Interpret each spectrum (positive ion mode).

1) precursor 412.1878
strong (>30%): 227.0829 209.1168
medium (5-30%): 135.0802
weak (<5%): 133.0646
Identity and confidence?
[M+NH4]+ of C21H27ClO5, probably CC(C)(c1ccc(OCC(O)CO)cc1)c1ccc(OCC(O)CCl)cc1. Likely class: Benzene and substituted derivatives. Confidence 0.83. Eluted at 8.8 min.
Fragment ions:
133.0646: C9H9O+
135.0802: C9H11O+
209.1168: C12H17O3+ (*C(C)(C)c1ccc(OCC(O)CO)cc1)
227.0829: C12H16ClO2+ (*C(C)(C)c1ccc(OCC(O)CCl)cc1)
Possible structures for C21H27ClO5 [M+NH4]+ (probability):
CC(C)(c1ccc(OCC(O)CO)cc1)c1ccc(OCC(O)CCl)cc1 (0.83)
something else (0.17)

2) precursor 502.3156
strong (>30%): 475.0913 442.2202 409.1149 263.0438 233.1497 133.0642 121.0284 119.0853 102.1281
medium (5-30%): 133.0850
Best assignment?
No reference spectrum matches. No confident formula. By mass alone: 119.0853 C9H11+, 102.1281 C6H16N+. Eluted at 8.8 min.

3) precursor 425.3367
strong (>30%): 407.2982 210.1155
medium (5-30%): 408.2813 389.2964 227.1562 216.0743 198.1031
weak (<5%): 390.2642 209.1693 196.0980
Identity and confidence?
Tentative composition C24H45N2O4+. A better scan would help confirm this. Some main peaks are unassigned, so the spectrum may be mixed. Eluted at 8.9 min.

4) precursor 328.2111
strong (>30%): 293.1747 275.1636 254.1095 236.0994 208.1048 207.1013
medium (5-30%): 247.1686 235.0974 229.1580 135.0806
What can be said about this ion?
Ion C17H30NO5+, likely [M+NH4]+ of C17H26O5; structure open. Eluted at 9.0 min.

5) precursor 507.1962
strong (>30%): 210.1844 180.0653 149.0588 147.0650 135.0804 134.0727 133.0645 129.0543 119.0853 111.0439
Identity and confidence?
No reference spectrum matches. Tentative formulas, best first: C24H31N2O10+, score 0.26. By mass alone: 135.0804 C9H11O+, 119.0853 C9H11+, 111.0439 C6H7O2+. Eluted at 9.0 min.

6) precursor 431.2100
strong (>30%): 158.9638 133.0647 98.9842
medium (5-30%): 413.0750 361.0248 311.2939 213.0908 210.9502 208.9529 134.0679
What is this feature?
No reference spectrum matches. No confident formula. Eluted at 9.0 min.

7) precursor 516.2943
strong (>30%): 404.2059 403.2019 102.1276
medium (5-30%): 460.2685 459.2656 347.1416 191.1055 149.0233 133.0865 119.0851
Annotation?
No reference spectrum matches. No confident formula. By mass alone: 133.0865 C6H13O3+, 119.0851 C9H11+, 102.1276 C6H16N+. Eluted at 9.1 min.

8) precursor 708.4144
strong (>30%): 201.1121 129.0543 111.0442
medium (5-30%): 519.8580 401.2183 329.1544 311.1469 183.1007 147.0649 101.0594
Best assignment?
Ion C34H62NO14+, likely [M+NH4]+ of C34H58O14; structure open. Confidence 0.89. Eluted at 9.2 min.
Fragment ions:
101.0594: C5H9O2+
111.0442: C6H7O2+
129.0543: C6H9O3+
147.0649: C6H11O4+
183.1007: C10H15O3+
201.1121: C10H17O4+
329.1544: C23H21O2+
401.2183: C20H33O8+
Possible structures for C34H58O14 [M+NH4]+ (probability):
O=C(CCCCC(=O)OCCCCOC(=O)CCCCC(=O)OCCCCOC(=O)CCCCC(=O)OCCCCO)OCCCCO (in silico) (0.14)
something else (0.86)

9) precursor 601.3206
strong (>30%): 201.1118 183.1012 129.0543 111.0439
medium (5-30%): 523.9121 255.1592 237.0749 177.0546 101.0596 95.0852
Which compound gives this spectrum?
[M+H]+ of C30H48O12; probably (AA-BD)3 cyclic, O=C1CCCCC(=O)OCCCCOC(=O)CCCCC(=O)OCCCCOC(=O)CCCCC(=O)OCCCCO1 or a near isomer. Likely class: Carboxylic acids and derivatives. Confidence 0.73. Eluted at 9.3 min.
Fragment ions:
95.0852: C7H11+
101.0596: C5H9O2+
111.0439: C6H7O2+
129.0543: C6H9O3+
177.0546: C10H9O3+
183.1012: C10H15O3+
201.1118: C10H17O4+
237.0749: C12H13O5+
255.1592: C14H23O4+
Possible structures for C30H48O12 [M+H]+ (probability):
(AA-BD)3 cyclic, O=C1CCCCC(=O)OCCCCOC(=O)CCCCC(=O)OCCCCOC(=O)CCCCC(=O)OCCCCO1 (0.39)
something else (0.61)

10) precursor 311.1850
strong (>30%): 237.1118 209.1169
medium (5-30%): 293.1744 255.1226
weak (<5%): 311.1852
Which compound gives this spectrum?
Ion C17H27O5+, likely [M+H]+ of C17H26O5; structure open. Confidence 0.83. Eluted at 9.4 min.
Fragment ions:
209.1169: C12H17O3+
237.1118: C13H17O4+ loss of C4H10O
255.1226: C13H19O5+ loss of C4H8
293.1744: C17H25O4+ loss of H2O
311.1852: C17H27O5+ (precursor)

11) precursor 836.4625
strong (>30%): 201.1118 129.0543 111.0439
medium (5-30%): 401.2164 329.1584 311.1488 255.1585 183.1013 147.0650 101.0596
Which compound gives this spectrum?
Ion C40H70NO17+, likely [M+NH4]+ of C40H66O17; structure open. Confidence 0.81. Eluted at 9.4 min.
Fragment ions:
101.0596: C5H9O2+
111.0439: C6H7O2+
129.0543: C6H9O3+
147.0650: C6H11O4+
183.1013: C10H15O3+
201.1118: C10H17O4+
255.1585: C14H23O4+
311.1488: C16H23O6+
329.1584: C16H25O7+
401.2164: C20H33O8+
Possible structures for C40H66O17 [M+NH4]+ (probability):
O=C(O)CCCCC(=O)OCCCCOC(=O)CCCCC(=O)OCCCCOC(=O)CCCCC(=O)OCCCCOC(=O)CCCCC(=O)OCCCCO (in silico) (0.20)
something else (0.80)

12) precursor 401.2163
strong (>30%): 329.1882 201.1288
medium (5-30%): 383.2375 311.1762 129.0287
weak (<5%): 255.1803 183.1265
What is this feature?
Ion formula C20H33O8+; adduct and structure open. A better scan would help confirm this. Some main peaks are unassigned, so the spectrum may be mixed. Eluted at 9.4 min.

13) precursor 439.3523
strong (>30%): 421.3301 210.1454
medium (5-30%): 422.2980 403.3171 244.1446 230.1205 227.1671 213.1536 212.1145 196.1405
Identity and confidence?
Ion formula C25H47N2O4+; adduct and structure open. A better scan would help confirm this. Some main peaks are unassigned, so the spectrum may be mixed. Eluted at 9.5 min.

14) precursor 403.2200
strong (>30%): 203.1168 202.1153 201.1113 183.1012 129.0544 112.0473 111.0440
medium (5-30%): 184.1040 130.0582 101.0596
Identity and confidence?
Reads as magnesium adduct ion (MgC16H35N4O4S+). Confidence 0.52. Eluted at 9.5 min.

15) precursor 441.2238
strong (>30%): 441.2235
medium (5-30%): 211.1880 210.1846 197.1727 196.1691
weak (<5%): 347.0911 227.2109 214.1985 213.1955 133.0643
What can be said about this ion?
Tentative composition C24H34NaO6+. A better scan would help confirm this. Eluted at 9.5 min.

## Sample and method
Organism: Homo sapiens
Mass spectrometer: LTQ Orbitrap Velos
Preparation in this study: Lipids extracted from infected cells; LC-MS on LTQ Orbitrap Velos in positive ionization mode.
Treatment: icSARS-CoV delta ORF6 mutant infection
Dose: MOI 5
Time: 48 h post-infection
Method: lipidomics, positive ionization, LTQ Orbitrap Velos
Material: cells
Strain: 2B4
Project: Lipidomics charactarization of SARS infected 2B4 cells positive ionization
